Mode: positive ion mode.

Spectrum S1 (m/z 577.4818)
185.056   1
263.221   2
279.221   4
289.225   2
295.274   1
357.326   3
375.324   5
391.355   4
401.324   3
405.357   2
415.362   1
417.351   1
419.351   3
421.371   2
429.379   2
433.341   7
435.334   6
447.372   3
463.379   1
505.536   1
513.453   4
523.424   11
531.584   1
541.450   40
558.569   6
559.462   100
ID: Ion formula probably C36H65O5+. This scan alone may not settle the call. Much of the strong signal is not assigned to this ion. RT = 8.2 min

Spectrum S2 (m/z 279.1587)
95.085   13 (C7H11+)
107.086   1
109.101   8 (C8H13+)
121.101   2
123.080   1
123.117   7 (C9H15+)
135.116   3
137.133   8 (C10H17+)
147.116   1
149.023   100 (C8H5O3+)
149.096   1
149.133   3
151.148   3
160.869   1
161.132   1
163.112   2
163.148   1
173.133   4
177.127   2
181.123   1
187.148   1
191.143   1
195.138   3
209.154   3
223.169   2
243.211   2
261.221   7
ID: Likely formula C16H22O4 ([M+H]+, ion C16H23O4+). RT = 8.2 min.
Ranked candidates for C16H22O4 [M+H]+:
Dibutyl phthalate, CCCCOC(=O)c1ccccc1C(=O)OCCCC 30%
Diisobutyl phthalate, CC(C)COC(=O)c1ccccc1C(=O)OCC(C)C 7%
MEHP, CCCCC(CC)COC(=O)c1ccccc1C(=O)O 5%
other 58%

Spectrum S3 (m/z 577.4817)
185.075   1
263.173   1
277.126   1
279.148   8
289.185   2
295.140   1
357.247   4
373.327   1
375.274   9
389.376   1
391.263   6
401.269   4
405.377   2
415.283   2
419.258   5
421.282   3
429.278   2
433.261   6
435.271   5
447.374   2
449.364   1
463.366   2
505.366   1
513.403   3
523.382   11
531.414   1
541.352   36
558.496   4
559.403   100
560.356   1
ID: Composition C36H65O5+; not identified further. This scan alone may not settle the call. Much of the strong signal is not assigned to this ion. RT = 8.3 min

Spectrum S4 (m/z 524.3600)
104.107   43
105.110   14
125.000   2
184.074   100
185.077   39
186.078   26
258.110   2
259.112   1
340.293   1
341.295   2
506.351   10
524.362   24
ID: Ion formula probably C26H53NO7P+. What was isolated is the M+2 isotope of that ion. RT = 7.8 min

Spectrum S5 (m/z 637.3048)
147.117   1
239.047   1
295.110   1
337.024   6 (C11H15O8P2+)
393.087   15 (C15H23O8P2+)
469.118   3
525.181   35 (C25H35O8P2+)
581.243   100 (C29H43O8P2+ (loss of C4H8))
637.306   14 (C33H51O8P2+ (precursor))
ID: Ion formula probably C33H51O8P2+. Another ion of the same compound would help confirm this. RT = 8.0 min

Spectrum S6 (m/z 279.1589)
93.070   1
95.085   12 (C7H11+)
107.084   2
109.101   7 (C8H13+)
121.101   2
123.117   7 (C9H15+)
133.101   1
135.117   3
137.133   7 (C10H17+)
149.023   100 (C8H5O3+)
149.096   1
149.134   3
151.149   3
159.117   2
161.132   1
163.151   1
173.133   3
177.127   1
181.122   2
183.061   1
195.136   1
209.153   5 (C13H21O2+ (loss of C3H2O2))
212.127   1
223.170   2
243.211   1
261.221   6
ID: Likely formula C16H22O4 ([M+H]+, ion C16H23O4+). RT = 8.4 min.
Ranked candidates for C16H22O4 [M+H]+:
Dibutyl phthalate, CCCCOC(=O)c1ccccc1C(=O)OCCCC 30%
Diisobutyl phthalate, CC(C)COC(=O)c1ccccc1C(=O)OCC(C)C 7%
MEHP, CCCCC(CC)COC(=O)c1ccccc1C(=O)O 5%
other 58%

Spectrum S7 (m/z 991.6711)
478.285   17 (C23H46NO5P2+)
496.281   100
510.333   9
599.366   27
932.531   1
ID: Composition C48H101N2O14P2+; not identified further. This scan alone may not settle the call. RT = 7.7 min

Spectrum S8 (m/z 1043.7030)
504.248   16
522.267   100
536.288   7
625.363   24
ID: Composition C52H105N2O14P2+; not identified further. This scan alone may not settle the call. Much of the strong signal is not assigned to this ion. RT = 7.8 min

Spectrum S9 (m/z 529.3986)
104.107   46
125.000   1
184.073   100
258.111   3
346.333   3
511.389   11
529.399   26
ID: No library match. Candidate ion formulas, none certain: C32H53N2O4+ (88% of fragment height). If right, neutral C32H52N2O4, [M+H]+. Under C32H53N2O4+: assigned ions: 511.389 C32H51N2O3+, 104.107 C5H14NO+. Neutral losses: H2O to 511.389. RT = 8.1 min

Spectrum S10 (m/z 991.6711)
478.306   19 (C20H50NO7P2+)
496.303   100 (C23H47NO8P+)
497.208   2
510.317   7
599.400   26
ID: Composition C48H101N2O14P2+; not identified further. This scan alone may not settle the call. RT = 7.5 min

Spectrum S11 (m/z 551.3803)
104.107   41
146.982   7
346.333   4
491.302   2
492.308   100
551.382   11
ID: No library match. No formula scored well. Neutral losses: C3H9N to 492.308. By mass alone: 104.107 C5H14NO+. RT = 7.9 min

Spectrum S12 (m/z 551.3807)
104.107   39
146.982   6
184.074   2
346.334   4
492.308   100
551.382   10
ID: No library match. No formula scored well. Neutral losses: C3H9N to 492.308. By mass alone: 104.107 C5H14NO+. RT = 7.7 min

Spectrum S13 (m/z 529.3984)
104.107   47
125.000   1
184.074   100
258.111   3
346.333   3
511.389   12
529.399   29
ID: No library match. No formula scored well. Neutral losses: H2O to 511.389. By mass alone: 104.107 C5H14NO+. RT = 7.9 min

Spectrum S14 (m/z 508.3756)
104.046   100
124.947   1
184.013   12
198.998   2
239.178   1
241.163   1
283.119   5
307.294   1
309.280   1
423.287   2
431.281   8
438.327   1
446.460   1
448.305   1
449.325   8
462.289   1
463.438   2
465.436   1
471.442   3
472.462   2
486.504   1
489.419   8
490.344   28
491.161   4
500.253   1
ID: Ion formula probably C26H55NO6P+. RT = 8.5 min

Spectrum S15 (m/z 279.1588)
93.069   1
95.085   11 (C7H11+)
107.085   2
109.101   9 (C8H13+)
123.117   6 (C9H15+)
135.117   3
137.133   6 (C10H17+)
149.023   100 (C8H5O3+)
149.133   2
151.148   3
159.116   1
163.150   1
171.818   1
173.133   3
191.143   1
195.138   3
209.154   2
223.169   2
243.212   2
261.220   4
ID: [M+H]+ of C16H22O4; a weak lead is Dibutyl phthalate, CCCCOC(=O)c1ccccc1C(=O)OCCCC or something close to it. Likely class: Benzene and substituted derivatives. RT = 8.1 min.
Ranked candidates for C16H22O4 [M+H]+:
Dibutyl phthalate, CCCCOC(=O)c1ccccc1C(=O)OCCCC 50%
Diisobutyl phthalate, CC(C)COC(=O)c1ccccc1C(=O)OCC(C)C 7%
MEHP, CCCCC(CC)COC(=O)c1ccccc1C(=O)O 5%
other 38%

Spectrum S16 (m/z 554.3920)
104.107   56 (C5H14NO+)
105.112   15
163.016   21 (C5H8O4P+)
182.218   12
184.073   30 (C5H15NO4P+)
226.901   12
234.858   15
255.233   100 (C16H31O2+)
282.754   12
294.962   12
309.335   12
315.739   13
428.332   13
495.328   46
ID: Ion formula probably C26H57N3O7P+. This scan alone may not settle the call. RT = 7.7 min

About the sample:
Organism: Homo sapiens
MS platform: LTQ Velos ETD
Study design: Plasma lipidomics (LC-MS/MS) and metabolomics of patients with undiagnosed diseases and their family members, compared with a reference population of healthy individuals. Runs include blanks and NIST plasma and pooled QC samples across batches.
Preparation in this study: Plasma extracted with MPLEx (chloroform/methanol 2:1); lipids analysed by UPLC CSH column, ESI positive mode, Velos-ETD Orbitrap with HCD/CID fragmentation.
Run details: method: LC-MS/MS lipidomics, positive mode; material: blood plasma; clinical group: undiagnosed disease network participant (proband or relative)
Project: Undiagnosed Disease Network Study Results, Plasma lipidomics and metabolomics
